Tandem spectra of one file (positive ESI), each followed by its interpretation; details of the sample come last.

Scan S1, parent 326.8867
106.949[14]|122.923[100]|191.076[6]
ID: Reads as inorganic or metal-containing ion. Collision energy 30.

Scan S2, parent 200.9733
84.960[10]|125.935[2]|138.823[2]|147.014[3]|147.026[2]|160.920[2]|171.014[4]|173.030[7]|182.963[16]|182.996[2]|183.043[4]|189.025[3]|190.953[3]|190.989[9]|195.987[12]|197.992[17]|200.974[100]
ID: Reads as inorganic or metal-containing ion. This scan alone may not settle the call. Collision energy 10.

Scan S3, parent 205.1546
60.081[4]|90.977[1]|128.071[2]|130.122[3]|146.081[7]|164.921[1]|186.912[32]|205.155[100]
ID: Best ion formula, uncertain: C9H21N2O3+. The call may need more than this one scan. Collision energy 10.

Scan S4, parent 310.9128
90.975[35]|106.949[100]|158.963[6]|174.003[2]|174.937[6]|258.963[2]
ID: Reads as inorganic or metal-containing ion. Collision energy 30.

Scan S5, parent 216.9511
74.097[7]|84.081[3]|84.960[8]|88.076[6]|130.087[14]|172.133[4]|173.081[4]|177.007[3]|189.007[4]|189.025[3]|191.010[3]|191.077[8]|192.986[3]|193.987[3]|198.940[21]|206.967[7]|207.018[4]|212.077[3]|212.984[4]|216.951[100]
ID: Neutral losses: H2O to 198.940. No confident formula. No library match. Collision energy 10.

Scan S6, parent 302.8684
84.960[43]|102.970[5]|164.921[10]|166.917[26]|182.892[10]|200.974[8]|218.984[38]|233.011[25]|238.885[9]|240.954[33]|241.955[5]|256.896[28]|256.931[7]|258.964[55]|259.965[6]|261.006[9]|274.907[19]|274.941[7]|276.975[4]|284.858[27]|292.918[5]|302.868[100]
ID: Reads as inorganic or metal-containing ion. Collision energy 30.

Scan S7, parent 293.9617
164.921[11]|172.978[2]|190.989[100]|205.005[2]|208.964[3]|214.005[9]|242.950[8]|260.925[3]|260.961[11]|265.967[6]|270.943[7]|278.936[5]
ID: Reads as inorganic or metal-containing ion. Collision energy 30.

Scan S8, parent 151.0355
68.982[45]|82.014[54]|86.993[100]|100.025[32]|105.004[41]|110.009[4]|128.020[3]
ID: Reads as magnesium adduct ion (MgC5H7N2O2+). Collision energy 40.

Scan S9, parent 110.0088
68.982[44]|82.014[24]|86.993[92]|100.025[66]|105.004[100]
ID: Reads as magnesium adduct ion (MgC3H4NO2+). Collision energy 25.

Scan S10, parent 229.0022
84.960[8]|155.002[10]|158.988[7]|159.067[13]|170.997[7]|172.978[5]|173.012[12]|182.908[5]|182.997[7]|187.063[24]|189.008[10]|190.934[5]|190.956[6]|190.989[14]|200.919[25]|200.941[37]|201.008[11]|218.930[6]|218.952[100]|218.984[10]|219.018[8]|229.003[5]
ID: Neutral losses: CO to 201.008, C2H2O3 to 155.002. No confident formula. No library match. Collision energy 30.

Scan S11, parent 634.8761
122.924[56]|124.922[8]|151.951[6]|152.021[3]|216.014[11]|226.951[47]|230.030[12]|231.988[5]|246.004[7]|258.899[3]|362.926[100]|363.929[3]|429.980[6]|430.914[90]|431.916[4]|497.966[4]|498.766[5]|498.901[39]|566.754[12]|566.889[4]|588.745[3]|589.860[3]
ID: Reads as inorganic or metal-containing ion. Collision energy 10.

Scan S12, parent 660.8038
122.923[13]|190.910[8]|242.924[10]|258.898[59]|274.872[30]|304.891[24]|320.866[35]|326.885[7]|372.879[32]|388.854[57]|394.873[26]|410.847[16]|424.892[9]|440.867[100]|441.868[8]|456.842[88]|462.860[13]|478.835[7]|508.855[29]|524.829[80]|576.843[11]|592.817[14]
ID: Reads as inorganic or metal-containing ion. Collision energy 10.

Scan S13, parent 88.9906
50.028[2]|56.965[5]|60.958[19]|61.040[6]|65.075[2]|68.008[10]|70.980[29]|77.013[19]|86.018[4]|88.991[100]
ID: Neutral losses: H2O to 70.980, CH4O to 56.965. No confident formula. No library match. Collision energy 15.

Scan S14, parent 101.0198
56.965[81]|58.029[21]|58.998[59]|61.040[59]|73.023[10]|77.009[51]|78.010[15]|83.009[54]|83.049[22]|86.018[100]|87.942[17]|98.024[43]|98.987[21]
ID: Neutral losses: H2O to 83.009. No confident formula. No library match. Collision energy 15.

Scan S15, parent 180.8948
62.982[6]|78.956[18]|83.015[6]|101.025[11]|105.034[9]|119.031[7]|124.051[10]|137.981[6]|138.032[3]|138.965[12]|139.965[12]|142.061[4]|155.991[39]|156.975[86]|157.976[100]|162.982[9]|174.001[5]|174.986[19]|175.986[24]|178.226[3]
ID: Reads as inorganic or metal-containing ion. Collision energy 30.

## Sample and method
Species named by the depositors: Homo sapiens
Study: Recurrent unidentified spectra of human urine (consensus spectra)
